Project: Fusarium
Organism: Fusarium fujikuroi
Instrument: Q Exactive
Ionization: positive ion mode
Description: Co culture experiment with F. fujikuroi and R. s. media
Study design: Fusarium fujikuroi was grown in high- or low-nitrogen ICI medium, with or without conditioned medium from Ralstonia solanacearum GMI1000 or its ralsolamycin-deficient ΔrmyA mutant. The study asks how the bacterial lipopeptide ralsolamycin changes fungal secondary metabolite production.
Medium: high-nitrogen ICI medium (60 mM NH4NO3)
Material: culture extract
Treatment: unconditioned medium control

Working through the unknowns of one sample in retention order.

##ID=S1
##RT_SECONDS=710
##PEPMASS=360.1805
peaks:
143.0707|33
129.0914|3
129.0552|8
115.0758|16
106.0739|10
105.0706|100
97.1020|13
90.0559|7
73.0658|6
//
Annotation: Best ion formula, uncertain: C20H26NO5+. (p = 0.59).
Annotated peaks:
  129.0552 = C6H9O3+
  115.0758 = C6H11O2+
  105.0706 = C8H9+
  97.1020 = C7H13+
  90.0559 = C3H8NO2+
  73.0658 = C4H9O+

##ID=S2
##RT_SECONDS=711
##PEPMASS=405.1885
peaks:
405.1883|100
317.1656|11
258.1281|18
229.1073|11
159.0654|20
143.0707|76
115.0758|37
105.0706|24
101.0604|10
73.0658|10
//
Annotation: Ion C20H30NaO7+, likely [M+Na]+ of C20H30O7; structure open. This ion alone may not settle the call. (p = 0.85).
Annotated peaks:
  405.1883 = C20H30NaO7+ precursor
  229.1073 = C11H17O5+
  159.0654 = C7H11O4+
  115.0758 = C6H11O2+
  105.0706 = C8H9+
  101.0604 = C5H9O2+
  73.0658 = C4H9O+

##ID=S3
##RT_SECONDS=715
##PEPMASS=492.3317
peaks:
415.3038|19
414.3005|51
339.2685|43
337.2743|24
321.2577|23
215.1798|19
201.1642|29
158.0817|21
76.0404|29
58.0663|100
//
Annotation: Ion C28H46NO6+, likely [M+H]+ of C28H45NO6; structure open. Likely class: Steroids and steroid derivatives. (p = 0.89).
Annotated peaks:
  414.3005 = C26H40NO3+ (loss of C2H6O3)
  339.2685 = C24H35O+
  337.2743 = C21H37O3+
  215.1798 = C16H23+
  201.1642 = C15H21+
  158.0817 = C7H12NO3+
  76.0404 = C2H6NO2+
  58.0663 = C3H8N+
